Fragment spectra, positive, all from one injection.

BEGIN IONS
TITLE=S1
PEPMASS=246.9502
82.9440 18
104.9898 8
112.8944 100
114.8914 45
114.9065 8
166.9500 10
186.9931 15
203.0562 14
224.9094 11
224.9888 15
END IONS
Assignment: Likely inorganic or metal-containing ion. Estimated probability 0.80. Observed at 0.4 min.

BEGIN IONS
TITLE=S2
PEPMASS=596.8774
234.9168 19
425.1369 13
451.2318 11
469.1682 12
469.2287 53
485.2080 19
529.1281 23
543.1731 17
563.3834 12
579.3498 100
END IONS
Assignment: Likely inorganic or metal-containing ion. A better scan would help confirm this. Estimated probability 0.78. Observed at 0.5 min.

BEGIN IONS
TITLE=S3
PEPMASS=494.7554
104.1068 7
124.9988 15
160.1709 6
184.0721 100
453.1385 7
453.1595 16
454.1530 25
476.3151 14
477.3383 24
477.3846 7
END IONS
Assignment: By mass alone: 160.1709 C9H22NO+, 104.1068 C5H14NO+. Observed at 1.5 min.

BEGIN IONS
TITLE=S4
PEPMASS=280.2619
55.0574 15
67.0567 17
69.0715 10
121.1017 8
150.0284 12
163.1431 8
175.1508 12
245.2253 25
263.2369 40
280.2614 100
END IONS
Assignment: Precursor loses H2O + NH3 to 245.2253. Observed at 2.2 min.

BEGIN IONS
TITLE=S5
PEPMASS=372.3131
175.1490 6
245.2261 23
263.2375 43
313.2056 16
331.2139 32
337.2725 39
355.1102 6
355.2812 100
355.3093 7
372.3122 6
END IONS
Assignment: The ion is C21H42NO4+. Observed at 2.2 min.

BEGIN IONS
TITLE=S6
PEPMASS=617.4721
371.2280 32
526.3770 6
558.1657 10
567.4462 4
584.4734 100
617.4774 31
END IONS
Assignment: Best ion formula, uncertain: C36H66NaO6+. Another ion of the same compound would help confirm this. Observed at 2.3 min.

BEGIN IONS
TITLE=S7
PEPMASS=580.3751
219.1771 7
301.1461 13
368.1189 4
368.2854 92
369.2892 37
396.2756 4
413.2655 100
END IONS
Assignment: Tentatively Cn1c(=O)n(Cc2cc(C(C)(C)C)c(O)c(C(C)(C)C)c2)c(=O)n(Cc2cc(C(C)(C)C)c(O)c(C(C)(C)C)c2)c1=O (C34H49N3O5, [M+H]+). Another ion of the same compound would help confirm this. Estimated probability 0.59. Observed at 3.2 min.
Assigned peaks: 413.2655 C24H35N3O3+•; 396.2756 C22H38NO5+; 301.1461 C21H19NO+•

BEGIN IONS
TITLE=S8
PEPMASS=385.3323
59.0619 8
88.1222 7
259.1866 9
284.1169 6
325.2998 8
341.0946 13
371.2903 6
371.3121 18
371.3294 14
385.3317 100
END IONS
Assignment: No annotation. Observed at 3.5 min.

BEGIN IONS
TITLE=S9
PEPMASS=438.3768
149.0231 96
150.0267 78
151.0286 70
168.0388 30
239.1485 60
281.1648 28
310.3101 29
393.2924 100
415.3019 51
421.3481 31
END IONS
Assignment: Best ion formula, uncertain: C23H52NO6+. The call may need more than this one scan. Much of the strong signal is not assigned to this ion. Observed at 3.6 min.

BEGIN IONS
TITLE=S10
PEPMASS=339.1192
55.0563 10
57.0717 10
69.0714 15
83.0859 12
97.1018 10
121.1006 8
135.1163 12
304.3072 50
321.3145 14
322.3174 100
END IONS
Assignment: By mass alone: 97.1018 C7H13+, 83.0859 C6H11+. Observed at 4.6 min.

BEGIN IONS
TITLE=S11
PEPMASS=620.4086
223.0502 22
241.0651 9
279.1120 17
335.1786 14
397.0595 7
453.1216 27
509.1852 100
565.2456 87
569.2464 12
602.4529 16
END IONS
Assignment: Best ion formula, uncertain: C28H62NO11S+. The call may need more than this one scan. Much of the strong signal is not assigned to this ion. Observed at 4.8 min.

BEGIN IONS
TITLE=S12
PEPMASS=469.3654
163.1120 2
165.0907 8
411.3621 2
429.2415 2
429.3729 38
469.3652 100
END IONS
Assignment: C29H50NaO3+; most likely C29H50O3 as [M+Na]+. No structure assigned. Estimated probability 0.84. Observed at 5.5 min.
Candidates for C29H50O3 [M+Na]+, with the chance of each: Cc1c(O)c(C)c2c(c1CO)OC(C)(CCCC(C)CCCC(C)CCCC(C)C)CC2 (15%); 13-hydroxy-alpha-tocopherol, Cc1c(C)c2c(c(C)c1O)CCC(C)(CCCC(C)CCCC(C)CCCC(C)CO)O2 (10%); Tocopherylquinone, CC1=C(C)C(=O)C(CCC(C)(O)CCCC(C)CCCC(C)CCCC(C)C)=C(C)C1=O (9%); Cc1c(C)c2c(c(C)c1O)CCC(C)(CCCC(C)CCCC(C)CCCC(C)(C)O)O2 (7%); something else (59%)
Assigned peaks: 469.3652 C29H50NaO3+ precursor; 165.0907 C10H13O2+; 163.1120 C11H15O+

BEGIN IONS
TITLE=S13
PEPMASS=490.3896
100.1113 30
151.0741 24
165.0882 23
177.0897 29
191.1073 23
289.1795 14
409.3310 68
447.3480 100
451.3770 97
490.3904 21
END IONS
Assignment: Best ion formula, uncertain: C30H52NO4+. Estimated probability 0.84. Observed at 5.6 min.
Assigned peaks: 490.3904 C30H52NO4+ precursor; 451.3770 C28H51O4+ loss of C2HN; 447.3480 C28H47O4+ loss of C2H5N; 409.3310 C25H45O4+ loss of C5H7N; 289.1795 C18H25O3+; 191.1073 C12H15O2+; 100.1113 C6H14N+

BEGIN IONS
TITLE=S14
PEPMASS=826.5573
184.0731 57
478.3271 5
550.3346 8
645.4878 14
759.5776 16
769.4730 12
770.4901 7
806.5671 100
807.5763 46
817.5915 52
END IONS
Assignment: Best ion formula, uncertain: C43H82NNaO10P+. Another ion of the same compound would help confirm this. Observed at 6.2 min.

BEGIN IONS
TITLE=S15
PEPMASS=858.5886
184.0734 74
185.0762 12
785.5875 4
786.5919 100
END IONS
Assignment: C46H85NO11P+; most likely C46H84NO11P as [M+H]+. No structure assigned. Observed at 6.5 min.

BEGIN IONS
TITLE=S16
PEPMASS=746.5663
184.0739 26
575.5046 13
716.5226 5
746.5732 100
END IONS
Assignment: C41H81NO8P+; most likely C41H80NO8P as [M+H]+. No structure assigned. Estimated probability 0.81. Observed at 6.5 min.
Assigned peaks: 746.5732 C41H81NO8P+ precursor; 716.5226 C39H75NO8P+ loss of C2H6; 575.5046 C37H67O4+; 184.0739 C5H15NO4P+

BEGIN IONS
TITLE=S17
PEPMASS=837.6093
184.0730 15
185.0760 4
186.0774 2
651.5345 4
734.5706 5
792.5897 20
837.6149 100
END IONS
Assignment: C47H86N2O8P+; most likely C47H82NO8P as [M+NH4]+. No structure assigned. Estimated probability 0.72. Observed at 6.7 min.
Assigned peaks: 837.6149 C47H86N2O8P+ precursor; 792.5897 C46H83NO7P+ loss of CH3NO; 184.0730 C5H15NO4P+

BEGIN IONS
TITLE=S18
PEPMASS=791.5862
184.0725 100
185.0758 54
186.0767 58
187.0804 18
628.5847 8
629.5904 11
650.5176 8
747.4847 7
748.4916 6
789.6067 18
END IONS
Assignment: Best ion formula, uncertain: C42H84N2O9P+. Estimated probability 0.58. Observed at 7.0 min.
Assigned peaks: 628.5847 C38H78NO5+; 186.0767 C8H12NO4+; 185.0758 C4H13N2O6+; 184.0725 C5H15NO4P+

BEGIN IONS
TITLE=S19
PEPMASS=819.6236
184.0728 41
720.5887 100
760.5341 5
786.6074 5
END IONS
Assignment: Best ion formula, uncertain: C44H88N2O9P+. Estimated probability 0.61. Observed at 7.2 min.
Assigned peaks: 720.5887 C40H83NO7P+ loss of C4H5NO2; 184.0728 C5H15NO4P+

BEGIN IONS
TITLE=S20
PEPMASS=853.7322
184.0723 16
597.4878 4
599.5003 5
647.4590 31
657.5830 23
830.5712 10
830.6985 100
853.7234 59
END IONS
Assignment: Best ion formula, uncertain: C55H97O6+. A better scan would help confirm this. Much of the strong signal is not assigned to this ion. Observed at 9.1 min.

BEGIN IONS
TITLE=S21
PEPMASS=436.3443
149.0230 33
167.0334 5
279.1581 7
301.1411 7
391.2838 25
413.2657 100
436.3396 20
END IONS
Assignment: The ion is C26H46NO4+. A better scan would help confirm this. Much of the strong signal is not assigned to this ion. Observed at 9.5 min.

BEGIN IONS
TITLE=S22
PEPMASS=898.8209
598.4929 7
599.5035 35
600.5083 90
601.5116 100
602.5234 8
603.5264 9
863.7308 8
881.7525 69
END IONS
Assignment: Best ion formula, uncertain: C58H108NO5+. Another ion of the same compound would help confirm this. Observed at 10.1 min.

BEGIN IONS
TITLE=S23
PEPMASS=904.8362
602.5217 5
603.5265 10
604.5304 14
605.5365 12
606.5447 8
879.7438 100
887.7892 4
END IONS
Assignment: Best ion formula, uncertain: C57H110NO6+. Observed at 10.5 min.

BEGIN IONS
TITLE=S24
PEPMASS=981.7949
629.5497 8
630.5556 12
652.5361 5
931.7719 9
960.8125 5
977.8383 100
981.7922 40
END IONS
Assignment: Best ion formula, uncertain: C63H106NaO6+. Another ion of the same compound would help confirm this. Much of the strong signal is not assigned to this ion. Observed at 10.6 min.

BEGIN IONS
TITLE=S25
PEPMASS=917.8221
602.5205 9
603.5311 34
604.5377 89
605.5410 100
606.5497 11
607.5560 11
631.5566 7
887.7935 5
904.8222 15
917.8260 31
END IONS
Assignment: Best ion formula, uncertain: C57H109N2O6+. Another ion of the same compound would help confirm this. Estimated probability 0.55. Observed at 10.7 min.
Assigned peaks: 917.8260 C57H109N2O6+ precursor; 904.8222 C56H108N2O6+•; 606.5497 C38H72NO4+; 605.5410 C38H71NO4+•

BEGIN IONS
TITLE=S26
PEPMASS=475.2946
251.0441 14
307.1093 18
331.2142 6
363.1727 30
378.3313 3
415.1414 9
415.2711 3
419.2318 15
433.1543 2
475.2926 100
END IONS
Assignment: Precursor loses C4H8 to 419.2318, C2H4O2 to 415.2711. Formula candidates: C30H39N2O3+ 0.12. Observed at 12.1 min.

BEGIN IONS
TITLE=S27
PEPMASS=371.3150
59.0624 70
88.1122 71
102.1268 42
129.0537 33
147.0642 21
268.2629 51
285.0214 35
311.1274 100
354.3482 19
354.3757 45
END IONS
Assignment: By mass alone: 102.1268 C6H16N+, 88.1122 C5H14N+. Observed at 13.8 min.

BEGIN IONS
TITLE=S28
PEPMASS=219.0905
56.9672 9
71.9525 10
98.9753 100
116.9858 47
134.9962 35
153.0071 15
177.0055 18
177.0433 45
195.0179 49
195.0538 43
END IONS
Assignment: Likely metal adduct ion. Estimated probability 0.55. Observed at 17.8 min.

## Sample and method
Species: Mus musculus
Study design: Mouse dams were fed control, Mediterranean or Western high-fat diets, with or without bisphenol A, before and during pregnancy and lactation. Offspring were weaned onto control diet and their plasma was profiled by untargeted LC-MS at 10 months. The study asks whether prenatal diet affects metabolic programming.
Treatment: maternal Western diet plus BPA
Material: plasma
Time: 10 months
Dataset: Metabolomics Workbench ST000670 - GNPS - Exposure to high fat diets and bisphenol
